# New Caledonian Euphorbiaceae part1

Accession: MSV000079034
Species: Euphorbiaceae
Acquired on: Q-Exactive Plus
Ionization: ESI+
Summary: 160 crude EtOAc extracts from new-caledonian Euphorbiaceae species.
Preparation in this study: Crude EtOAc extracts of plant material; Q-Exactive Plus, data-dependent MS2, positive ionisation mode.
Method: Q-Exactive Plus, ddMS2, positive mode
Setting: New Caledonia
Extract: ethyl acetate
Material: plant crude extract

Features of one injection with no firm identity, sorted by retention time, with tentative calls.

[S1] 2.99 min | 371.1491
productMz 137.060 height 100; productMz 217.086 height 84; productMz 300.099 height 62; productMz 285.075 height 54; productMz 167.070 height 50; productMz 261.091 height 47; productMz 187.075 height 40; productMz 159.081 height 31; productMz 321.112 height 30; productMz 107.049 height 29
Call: Low-mass fragments fit 107.049 C7H7O+. No formula scored well. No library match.

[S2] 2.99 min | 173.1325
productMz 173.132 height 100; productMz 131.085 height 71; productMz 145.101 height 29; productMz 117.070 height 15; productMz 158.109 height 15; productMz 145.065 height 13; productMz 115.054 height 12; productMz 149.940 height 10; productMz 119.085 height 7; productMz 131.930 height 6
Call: Low-mass fragments fit 145.101 C11H13+, 131.085 C10H11+, 119.085 C9H11+, 117.070 C9H9+, 115.054 C9H7+. No formula scored well. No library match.

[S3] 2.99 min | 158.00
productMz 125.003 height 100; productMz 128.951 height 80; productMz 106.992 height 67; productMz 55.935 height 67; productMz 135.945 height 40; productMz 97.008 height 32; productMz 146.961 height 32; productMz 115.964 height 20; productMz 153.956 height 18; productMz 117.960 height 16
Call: Likely inorganic or metal-containing ion. Confidence 0.80.

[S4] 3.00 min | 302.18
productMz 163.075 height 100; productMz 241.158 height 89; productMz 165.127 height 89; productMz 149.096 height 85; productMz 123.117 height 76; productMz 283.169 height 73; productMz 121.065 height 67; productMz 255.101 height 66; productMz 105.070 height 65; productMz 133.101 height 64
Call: Low-mass fragments fit 123.117 C9H15+. No formula scored well. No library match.

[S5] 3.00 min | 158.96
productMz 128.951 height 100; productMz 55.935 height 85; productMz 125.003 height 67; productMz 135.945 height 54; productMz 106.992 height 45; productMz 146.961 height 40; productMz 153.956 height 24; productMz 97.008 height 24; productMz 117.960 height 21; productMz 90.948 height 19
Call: Likely inorganic or metal-containing ion. Confidence 0.80.

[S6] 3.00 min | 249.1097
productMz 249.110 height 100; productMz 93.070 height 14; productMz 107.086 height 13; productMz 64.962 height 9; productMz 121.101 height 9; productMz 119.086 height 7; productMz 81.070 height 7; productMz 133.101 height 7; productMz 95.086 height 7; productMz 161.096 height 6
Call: Low-mass fragments fit 119.086 C9H11+, 107.086 C8H11+, 95.086 C7H11+, 93.070 C7H9+, 81.070 C6H9+. No formula scored well. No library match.

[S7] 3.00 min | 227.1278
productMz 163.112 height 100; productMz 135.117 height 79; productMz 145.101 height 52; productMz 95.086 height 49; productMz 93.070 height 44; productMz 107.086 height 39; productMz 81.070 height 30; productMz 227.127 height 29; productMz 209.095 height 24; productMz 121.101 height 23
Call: Low-mass fragments fit 107.086 C8H11+, 95.086 C7H11+, 93.070 C7H9+, 81.070 C6H9+. No formula scored well. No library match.

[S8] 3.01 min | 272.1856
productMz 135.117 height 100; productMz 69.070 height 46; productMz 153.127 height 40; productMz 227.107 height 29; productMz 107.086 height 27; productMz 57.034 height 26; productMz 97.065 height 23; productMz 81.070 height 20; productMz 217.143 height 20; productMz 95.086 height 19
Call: Low-mass fragments fit 107.086 C8H11+, 97.065 C6H9O+, 95.086 C7H11+, 81.070 C6H9+, 69.070 C5H9+, 57.034 C3H5O+. No formula scored well. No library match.

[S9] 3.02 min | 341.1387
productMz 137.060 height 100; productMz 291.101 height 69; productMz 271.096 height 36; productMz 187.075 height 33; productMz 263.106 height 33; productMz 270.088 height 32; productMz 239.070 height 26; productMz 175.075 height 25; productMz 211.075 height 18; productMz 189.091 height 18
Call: No formula scored well. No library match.

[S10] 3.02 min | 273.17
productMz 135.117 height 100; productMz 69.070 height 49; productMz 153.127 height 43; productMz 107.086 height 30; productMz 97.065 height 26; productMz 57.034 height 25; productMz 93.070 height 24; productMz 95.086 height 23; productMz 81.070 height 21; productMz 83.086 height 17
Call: Low-mass fragments fit 107.086 C8H11+, 97.065 C6H9O+, 95.086 C7H11+, 93.070 C7H9+, 83.086 C6H11+, 81.070 C6H9+, 69.070 C5H9+, 57.034 C3H5O+. No formula scored well. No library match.

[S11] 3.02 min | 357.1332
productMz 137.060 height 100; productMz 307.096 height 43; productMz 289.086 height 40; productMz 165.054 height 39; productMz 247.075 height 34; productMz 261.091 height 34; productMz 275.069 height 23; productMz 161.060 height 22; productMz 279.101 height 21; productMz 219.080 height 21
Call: No formula scored well. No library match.

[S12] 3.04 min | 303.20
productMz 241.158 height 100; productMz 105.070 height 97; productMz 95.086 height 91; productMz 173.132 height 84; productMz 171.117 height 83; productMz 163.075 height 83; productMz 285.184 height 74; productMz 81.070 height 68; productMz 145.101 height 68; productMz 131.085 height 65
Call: Low-mass fragments fit 95.086 C7H11+, 81.070 C6H9+. No formula scored well. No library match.

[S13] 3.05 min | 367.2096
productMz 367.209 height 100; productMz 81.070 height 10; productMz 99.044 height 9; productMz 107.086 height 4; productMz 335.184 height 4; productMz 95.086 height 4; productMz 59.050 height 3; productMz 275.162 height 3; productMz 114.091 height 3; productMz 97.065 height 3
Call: Low-mass fragments fit 114.091 C6H12NO+, 107.086 C8H11+, 99.044 C5H7O2+, 97.065 C6H9O+, 95.086 C7H11+, 81.070 C6H9+, 59.050 C3H7O+. No formula scored well. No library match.

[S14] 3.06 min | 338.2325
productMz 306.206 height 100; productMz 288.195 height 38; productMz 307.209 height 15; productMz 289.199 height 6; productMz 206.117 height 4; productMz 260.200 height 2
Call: No formula scored well. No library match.

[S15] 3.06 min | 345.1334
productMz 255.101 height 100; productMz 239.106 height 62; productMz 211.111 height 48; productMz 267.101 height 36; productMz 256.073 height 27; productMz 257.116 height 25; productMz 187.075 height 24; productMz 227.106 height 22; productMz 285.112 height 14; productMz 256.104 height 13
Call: No formula scored well. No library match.
